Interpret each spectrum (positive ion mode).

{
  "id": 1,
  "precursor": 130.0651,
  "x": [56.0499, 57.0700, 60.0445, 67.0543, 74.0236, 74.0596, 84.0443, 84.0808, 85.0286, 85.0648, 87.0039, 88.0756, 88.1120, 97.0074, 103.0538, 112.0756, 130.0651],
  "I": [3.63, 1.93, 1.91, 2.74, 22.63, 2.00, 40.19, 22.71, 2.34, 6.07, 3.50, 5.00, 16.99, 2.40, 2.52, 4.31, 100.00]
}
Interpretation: Tentative composition C9H8N+. The call may need more than this one scan. Retention time: 162 s.

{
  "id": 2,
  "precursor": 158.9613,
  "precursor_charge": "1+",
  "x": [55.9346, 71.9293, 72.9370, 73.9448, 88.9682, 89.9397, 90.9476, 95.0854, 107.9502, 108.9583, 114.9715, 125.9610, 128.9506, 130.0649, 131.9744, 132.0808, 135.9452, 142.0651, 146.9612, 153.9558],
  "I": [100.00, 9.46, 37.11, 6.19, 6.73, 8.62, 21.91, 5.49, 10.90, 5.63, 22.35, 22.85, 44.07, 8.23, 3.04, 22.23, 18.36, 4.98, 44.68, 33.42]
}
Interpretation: Reads as inorganic or metal-containing ion. Retention time: 161 s.

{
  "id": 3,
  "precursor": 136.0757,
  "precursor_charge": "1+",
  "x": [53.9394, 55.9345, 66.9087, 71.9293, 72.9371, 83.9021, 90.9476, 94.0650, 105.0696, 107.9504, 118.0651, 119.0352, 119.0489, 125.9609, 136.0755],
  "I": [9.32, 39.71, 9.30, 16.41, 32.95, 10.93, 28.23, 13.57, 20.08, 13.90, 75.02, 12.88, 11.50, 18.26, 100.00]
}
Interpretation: Ion formula C8H10NO+; adduct and structure open. May be an in-source fragment. Retention time: 162 s.

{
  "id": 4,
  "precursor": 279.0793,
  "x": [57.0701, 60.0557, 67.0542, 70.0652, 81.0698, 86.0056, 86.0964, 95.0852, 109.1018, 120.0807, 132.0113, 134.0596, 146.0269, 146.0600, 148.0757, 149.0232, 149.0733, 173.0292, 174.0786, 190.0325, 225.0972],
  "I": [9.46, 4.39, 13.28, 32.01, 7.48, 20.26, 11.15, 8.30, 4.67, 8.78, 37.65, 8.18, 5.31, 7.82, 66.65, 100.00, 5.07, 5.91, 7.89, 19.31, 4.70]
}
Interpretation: [M+H]+ of C13H14N2O3S, probably O=C(O)C1CSC(Cc2c[nH]c3ccc(O)cc23)N1. Retention time: 160 s.
Peak assignments: 57.0701 C4H9+; 67.0542 C5H7+; 70.0652 C4H8N+; 81.0698 C6H9+ (C7H6N2O3S lost); 86.0056 C3H4NS+ (C10H11NO3 lost); 95.0852 C7H11+ (C6H4N2O3S lost); 120.0807 C8H10N+ (C5H5NO3S lost); 132.0113 C4H6NO2S+ (C9H9NO lost); 134.0596 C8H8NO+ (C5H7NO2S lost); 146.0269 C5H8NO2S+ (C8H7NO lost); 146.0600 C9H8NO+ (C4H7NO2S lost); 148.0757 C9H10NO+ (C4H5NO2S lost); 149.0232 C8H5O3+ (C5H10N2S lost); 190.0325 C10H8NOS+ (C3H7NO2 lost)
Possible structures for C13H14N2O3S [M+H]+ (probability): 72% O=C(O)C1CSC(Cc2c[nH]c3ccc(O)cc23)N1; 28% other

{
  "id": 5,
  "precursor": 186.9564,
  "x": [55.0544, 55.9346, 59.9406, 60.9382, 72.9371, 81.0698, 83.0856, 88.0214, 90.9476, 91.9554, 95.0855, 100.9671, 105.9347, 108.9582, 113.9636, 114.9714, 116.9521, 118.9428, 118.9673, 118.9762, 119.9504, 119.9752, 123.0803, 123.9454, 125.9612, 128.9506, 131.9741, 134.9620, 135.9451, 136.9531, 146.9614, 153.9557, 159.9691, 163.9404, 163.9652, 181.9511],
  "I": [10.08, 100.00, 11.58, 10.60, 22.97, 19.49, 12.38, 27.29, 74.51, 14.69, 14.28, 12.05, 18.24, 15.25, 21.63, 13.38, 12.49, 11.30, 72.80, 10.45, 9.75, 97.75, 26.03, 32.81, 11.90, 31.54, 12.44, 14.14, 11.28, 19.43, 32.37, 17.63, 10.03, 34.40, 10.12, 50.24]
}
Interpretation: Reads as inorganic or metal-containing ion. Retention time: 160 s.

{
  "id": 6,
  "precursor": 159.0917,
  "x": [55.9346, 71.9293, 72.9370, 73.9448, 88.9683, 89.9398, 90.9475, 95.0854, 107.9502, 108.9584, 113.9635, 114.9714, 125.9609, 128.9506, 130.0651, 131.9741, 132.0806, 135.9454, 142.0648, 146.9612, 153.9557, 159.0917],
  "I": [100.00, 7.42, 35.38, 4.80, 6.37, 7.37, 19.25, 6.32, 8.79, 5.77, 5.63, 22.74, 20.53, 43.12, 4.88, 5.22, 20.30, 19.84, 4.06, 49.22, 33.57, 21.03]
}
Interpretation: Reads as inorganic or metal-containing ion. Retention time: 160 s.

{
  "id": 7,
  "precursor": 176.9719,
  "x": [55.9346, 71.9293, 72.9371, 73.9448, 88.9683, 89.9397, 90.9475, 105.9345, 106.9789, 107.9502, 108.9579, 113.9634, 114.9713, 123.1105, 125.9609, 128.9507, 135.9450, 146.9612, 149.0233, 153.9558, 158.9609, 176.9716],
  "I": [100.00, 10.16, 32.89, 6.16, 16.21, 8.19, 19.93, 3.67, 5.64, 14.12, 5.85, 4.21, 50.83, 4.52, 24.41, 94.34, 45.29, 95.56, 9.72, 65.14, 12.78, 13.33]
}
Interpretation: Reads as inorganic or metal-containing ion. Retention time: 161 s.

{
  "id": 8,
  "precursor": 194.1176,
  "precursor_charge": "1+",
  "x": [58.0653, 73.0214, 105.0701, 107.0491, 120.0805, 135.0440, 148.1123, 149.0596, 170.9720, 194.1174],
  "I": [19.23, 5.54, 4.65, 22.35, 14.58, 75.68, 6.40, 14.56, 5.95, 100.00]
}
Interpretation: [M]+ of C11H16NO2; best candidate, uncertain: (4-carboxyphenyl)methyl-trimethylazanium, C[N+](C)(C)Cc1ccc(C(=O)O)cc1. Retention time: 160 s.
Peak assignments: 58.0653 C3H8N+ (C8H8O2 lost); 105.0701 C8H9+ (C3H7NO2 lost); 107.0491 C7H7O+ (C4H9NO lost); 120.0805 C8H10N+ (C3H6O2 lost); 135.0440 C8H7O2+ (C3H9N lost); 148.1123 C10H14N+ (CH2O2 lost); 149.0596 C9H9O2+ (C2H7N lost); 194.1174 C11H16NO2+ (precursor)
Possible structures for C11H16NO2 [M]+ (probability): 54% (4-carboxyphenyl)methyl-trimethylazanium, C[N+](C)(C)Cc1ccc(C(=O)O)cc1; 6% (3-carboxyphenyl)methyl-trimethylazanium, C[N+](C)(C)Cc1cccc(C(=O)O)c1; 40% other

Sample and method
Sample origin: Mus musculus
Mass spectrometer: Q Exactive
Study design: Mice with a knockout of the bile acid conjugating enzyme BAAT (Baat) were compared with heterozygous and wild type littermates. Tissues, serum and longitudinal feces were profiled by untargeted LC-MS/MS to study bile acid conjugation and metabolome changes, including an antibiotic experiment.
Material: jejunum
Genotype: Baat knockout
Extract: 70% methanol
Study: BAAT knockout mouse metabolome
Accession: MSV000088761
